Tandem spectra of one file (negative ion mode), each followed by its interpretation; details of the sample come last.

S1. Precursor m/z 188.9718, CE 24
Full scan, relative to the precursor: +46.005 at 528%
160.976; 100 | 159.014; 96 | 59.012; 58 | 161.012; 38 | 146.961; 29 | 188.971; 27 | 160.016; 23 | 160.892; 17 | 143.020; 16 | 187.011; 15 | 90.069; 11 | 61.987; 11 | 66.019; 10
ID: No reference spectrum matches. No confident formula. Precursor loses CO to 160.976, C2H2O to 146.961. tR 5.1 min.

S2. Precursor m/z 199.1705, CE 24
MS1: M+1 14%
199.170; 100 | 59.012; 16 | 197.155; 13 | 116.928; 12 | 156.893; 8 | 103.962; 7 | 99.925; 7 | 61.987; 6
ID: Composition C12H23O2-; not identified further. This scan alone may not settle the call. tR 5.2 min.

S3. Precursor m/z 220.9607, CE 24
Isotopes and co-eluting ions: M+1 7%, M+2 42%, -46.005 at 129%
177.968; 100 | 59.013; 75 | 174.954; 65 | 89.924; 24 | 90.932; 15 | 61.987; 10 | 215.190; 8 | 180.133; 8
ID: Reads as inorganic or metal-containing ion. Confidence 0.80. tR 5.2 min.

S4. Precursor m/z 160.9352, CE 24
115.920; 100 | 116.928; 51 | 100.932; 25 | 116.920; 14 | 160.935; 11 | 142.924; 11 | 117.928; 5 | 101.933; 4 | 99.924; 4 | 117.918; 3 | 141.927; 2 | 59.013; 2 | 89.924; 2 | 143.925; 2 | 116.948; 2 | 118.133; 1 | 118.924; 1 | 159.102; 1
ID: Reads as inorganic or metal-containing ion. Confidence 0.80. tR 5.2 min.

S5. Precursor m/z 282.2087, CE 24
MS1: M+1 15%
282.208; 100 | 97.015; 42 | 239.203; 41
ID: Best ion formula, uncertain: C16H28NO3-. tR 5.2 min.

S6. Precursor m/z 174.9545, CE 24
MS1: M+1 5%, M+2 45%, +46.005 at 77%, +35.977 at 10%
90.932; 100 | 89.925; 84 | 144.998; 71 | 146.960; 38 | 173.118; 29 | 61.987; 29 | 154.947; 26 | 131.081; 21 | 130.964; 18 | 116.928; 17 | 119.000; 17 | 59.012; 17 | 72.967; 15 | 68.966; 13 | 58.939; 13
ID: Reads as inorganic or metal-containing ion. Confidence 0.80. tR 5.2 min.

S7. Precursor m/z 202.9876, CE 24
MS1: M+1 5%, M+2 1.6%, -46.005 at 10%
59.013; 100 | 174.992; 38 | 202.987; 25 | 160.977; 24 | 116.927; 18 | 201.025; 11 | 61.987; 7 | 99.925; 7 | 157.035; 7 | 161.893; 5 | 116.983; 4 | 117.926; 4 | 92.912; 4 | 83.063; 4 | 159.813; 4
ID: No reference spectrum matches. No confident formula. Precursor loses CO to 174.992, C2H2O to 160.977. tR 5.3 min.

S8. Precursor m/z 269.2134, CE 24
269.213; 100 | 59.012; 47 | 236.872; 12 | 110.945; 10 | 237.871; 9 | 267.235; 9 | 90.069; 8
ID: Best ion formula, uncertain: C16H29O3-. This scan alone may not settle the call. The spectrum may be mixed. tR 5.3 min.

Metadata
Sample origin: Homo sapiens
Mass spectrometer: Thermo Q Exactive Orbitrap
Genotype: IFITM3 overexpression
Strain: THP1
Material: cultured cells
Run details: group: THP1 Oe-IFITM3; chromatography: Reversed phase; ACQUITY UPLC HSS T3 (150 x 2.1mm,1.8um)
Title: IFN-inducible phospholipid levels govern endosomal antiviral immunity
